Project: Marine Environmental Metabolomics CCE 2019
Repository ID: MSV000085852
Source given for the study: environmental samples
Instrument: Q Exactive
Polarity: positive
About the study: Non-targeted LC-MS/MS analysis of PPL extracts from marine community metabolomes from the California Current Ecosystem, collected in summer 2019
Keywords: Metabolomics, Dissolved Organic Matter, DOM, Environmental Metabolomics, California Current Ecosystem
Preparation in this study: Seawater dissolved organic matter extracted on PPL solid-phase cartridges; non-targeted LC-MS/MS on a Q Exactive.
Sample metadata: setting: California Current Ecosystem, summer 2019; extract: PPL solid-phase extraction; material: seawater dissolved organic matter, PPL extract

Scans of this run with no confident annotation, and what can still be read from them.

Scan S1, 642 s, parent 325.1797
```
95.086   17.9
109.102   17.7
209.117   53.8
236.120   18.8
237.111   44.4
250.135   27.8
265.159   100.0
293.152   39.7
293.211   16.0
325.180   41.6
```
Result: Tentative composition C21H25O3+.
Peak formulas, by exact mass: 95.086 C7H11+; 109.102 C8H13+; 209.117 C12H17O3+ loss of C9H8; 236.120 C17H16O+•; 250.135 C18H18O+•; 265.159 C19H21O+ loss of C2H4O2; 325.180 C21H25O3+ (precursor)

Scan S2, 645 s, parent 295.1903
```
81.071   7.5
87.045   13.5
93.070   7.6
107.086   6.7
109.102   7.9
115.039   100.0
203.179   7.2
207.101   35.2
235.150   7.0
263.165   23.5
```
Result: C17H27O4+; most likely C17H26O4 as [M+H]+. No structure assigned.
Peak formulas, by exact mass: 81.071 C6H9+; 87.045 C4H7O2+; 93.070 C7H9+; 107.086 C8H11+ loss of C9H16O4; 109.102 C8H13+ loss of C9H14O4; 115.039 C5H7O3+ loss of C12H20O; 207.101 C12H15O3+ loss of C5H12O; 263.165 C16H23O3+ loss of CH4O

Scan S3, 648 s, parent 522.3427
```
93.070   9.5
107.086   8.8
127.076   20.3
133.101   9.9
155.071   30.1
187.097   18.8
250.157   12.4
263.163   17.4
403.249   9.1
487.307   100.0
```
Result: C29H48NO7+; most likely C29H44O7 as [M+NH4]+. No structure assigned.
Peak formulas, by exact mass: 93.070 C7H9+; 107.086 C8H11+; 127.076 C7H11O2+; 133.101 C10H13+; 155.071 C8H11O3+; 187.097 C9H15O4+; 250.157 C15H22O3+•; 403.249 C24H35O5+ loss of C5H13NO2; 487.307 C29H43O6+ loss of H2O + NH3

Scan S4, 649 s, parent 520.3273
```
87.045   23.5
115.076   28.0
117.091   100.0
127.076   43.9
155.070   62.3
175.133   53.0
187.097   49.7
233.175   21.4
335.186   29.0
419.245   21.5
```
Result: Tentative composition C29H46NO7+. This scan alone may not settle the call.
Peak formulas, by exact mass: 87.045 C4H7O2+; 115.076 C6H11O2+; 117.091 C6H13O2+; 127.076 C7H11O2+; 155.070 C8H11O3+; 175.133 C9H19O3+; 187.097 C9H15O4+; 233.175 C12H25O4+; 335.186 C19H27O5+ loss of C10H19NO2; 419.245 C24H35O6+ loss of C5H11NO

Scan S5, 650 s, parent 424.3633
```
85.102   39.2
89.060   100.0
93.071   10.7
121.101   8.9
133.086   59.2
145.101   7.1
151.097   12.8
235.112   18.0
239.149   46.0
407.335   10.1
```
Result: [M+NH4]+ of C22H46O6; probably Laureth-5, CCCCCCCCCCCCOCCOCCOCCOCCOCCO or a near isomer.
Peak formulas, by exact mass: 85.102 C6H13+; 93.071 C7H9+; 121.101 C9H13+; 145.101 C11H13+; 151.097 C6H15O4+; 239.149 C10H23O6+ loss of C12H27N
Possible structures for C22H46O6 [M+NH4]+ (probability): Laureth-5, CCCCCCCCCCCCOCCOCCOCCOCCOCCO (75%); none of these (25%)

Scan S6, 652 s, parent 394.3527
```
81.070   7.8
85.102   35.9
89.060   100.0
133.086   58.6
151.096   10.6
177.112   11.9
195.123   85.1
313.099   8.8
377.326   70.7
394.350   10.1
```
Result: C21H48NO5+; most likely C21H44O5 as [M+NH4]+. No structure assigned. Likely class: Organooxygen compounds.
Peak formulas, by exact mass: 81.070 C6H9+; 85.102 C6H13+; 151.096 C6H15O4+; 195.123 C8H19O5+ loss of C13H29N; 377.326 C21H45O5+ loss of NH3; 394.350 C21H48NO5+ (precursor)
Possible structures for C21H44O5 [M+NH4]+ (probability): 2-[2-[2-(2-tridecoxyethoxy)ethoxy]ethoxy]ethanol, CCCCCCCCCCCCCOCCOCCOCCOCCO (13%); 2-[2-[2-(2-tridecan-7-yloxyethoxy)ethoxy]ethoxy]ethanol, CCCCCCC(CCCCCC)OCCOCCOCCOCCO (6%); CCCCCCCCCCCC(C)OCCOCCOCCOCCO (in silico) (4%); none of these (77%)

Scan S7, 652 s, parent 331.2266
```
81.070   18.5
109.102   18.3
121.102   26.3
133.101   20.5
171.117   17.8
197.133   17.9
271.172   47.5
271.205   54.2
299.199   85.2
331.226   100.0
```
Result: The ion is C21H31O3+.
Peak formulas, by exact mass: 81.070 C6H9+; 109.102 C8H13+; 121.102 C9H13+; 133.101 C10H13+ loss of C11H18O3; 171.117 C13H15+ loss of C8H16O3; 197.133 C15H17+ loss of C6H14O3; 331.226 C21H31O3+ (precursor)

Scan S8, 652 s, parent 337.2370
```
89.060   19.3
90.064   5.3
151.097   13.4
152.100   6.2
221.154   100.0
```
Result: C20H33O4+; most likely C20H32O4 as [M+H]+. No structure assigned.
Peak formulas, by exact mass: 151.097 C6H15O4+ loss of C14H18; 221.154 C14H21O2+ loss of C6H12O2

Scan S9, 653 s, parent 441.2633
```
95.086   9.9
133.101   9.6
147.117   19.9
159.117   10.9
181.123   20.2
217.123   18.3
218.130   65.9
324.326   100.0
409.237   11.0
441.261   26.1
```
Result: The ion is C27H37O5+.
Peak formulas, by exact mass: 95.086 C7H11+; 133.101 C10H13+; 147.117 C11H15+; 159.117 C12H15+; 181.123 C11H17O2+; 217.123 C14H17O2+; 218.130 C14H18O2+•; 409.237 C26H33O4+ loss of CH4O; 441.261 C27H37O5+ (precursor)

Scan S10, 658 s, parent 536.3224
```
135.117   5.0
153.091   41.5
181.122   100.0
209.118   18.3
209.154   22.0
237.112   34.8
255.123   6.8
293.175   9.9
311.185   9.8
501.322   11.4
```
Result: Tentative formulas, best first: C29H46NO8+, score 0.72. Assuming C29H46NO8+: fragments: 311.185 C17H27O5+, 293.175 C17H25O4+, 255.123 C13H19O5+, 237.112 C13H17O4+, 209.154 C13H21O2+, 209.118 C12H17O3+, 181.122 C11H17O2+, 153.091 C9H13O2+, 135.117 C10H15+.

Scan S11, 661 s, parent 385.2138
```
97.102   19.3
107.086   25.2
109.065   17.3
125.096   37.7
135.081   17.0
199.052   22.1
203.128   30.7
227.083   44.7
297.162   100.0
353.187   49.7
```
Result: By mass alone: 135.081 C9H11O+, 125.096 C8H13O+, 109.065 C7H9O+, 107.086 C8H11+, 97.102 C7H13+.

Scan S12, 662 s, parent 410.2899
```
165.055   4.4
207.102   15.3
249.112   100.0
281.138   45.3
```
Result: Tentative composition C23H40NO5+. This scan alone may not settle the call. Much of the strong signal is not assigned to this ion.

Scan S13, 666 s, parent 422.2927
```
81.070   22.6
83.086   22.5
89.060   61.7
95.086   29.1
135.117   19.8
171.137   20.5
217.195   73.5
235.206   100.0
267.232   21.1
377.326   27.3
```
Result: C21H44NO5S+; most likely C21H40O5S as [M+NH4]+. No structure assigned.
Peak formulas, by exact mass: 81.070 C6H9+; 83.086 C6H11+; 95.086 C7H11+; 135.117 C10H15+; 217.195 C16H25+; 267.232 C17H31O2+ loss of C4H13NO3S

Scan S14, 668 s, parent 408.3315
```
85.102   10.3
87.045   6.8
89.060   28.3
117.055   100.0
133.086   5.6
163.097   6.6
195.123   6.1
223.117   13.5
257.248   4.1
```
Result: [M+NH4]+ of C21H42O6; probably methyl 2-[2-[2-(2-dodecoxyethoxy)ethoxy]ethoxy]acetate, CCCCCCCCCCCCOCCOCCOCCOCC(=O)OC or a near isomer. Likely class: Carboxylic acids and derivatives.
Peak formulas, by exact mass: 85.102 C6H13+; 87.045 C4H7O2+; 117.055 C5H9O3+; 163.097 C7H15O4+; 195.123 C8H19O5+; 223.117 C9H19O6+ loss of C12H27N; 257.248 C16H33O2+ loss of C5H13NO4
Possible structures for C21H42O6 [M+NH4]+ (probability): methyl 2-[2-[2-(2-dodecoxyethoxy)ethoxy]ethoxy]acetate, CCCCCCCCCCCCOCCOCCOCCOCC(=O)OC (71%); none of these (29%)

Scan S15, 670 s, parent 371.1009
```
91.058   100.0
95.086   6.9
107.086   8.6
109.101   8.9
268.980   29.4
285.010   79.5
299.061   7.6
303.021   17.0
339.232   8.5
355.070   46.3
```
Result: By mass alone: 109.101 C8H13+, 107.086 C8H11+, 95.086 C7H11+.
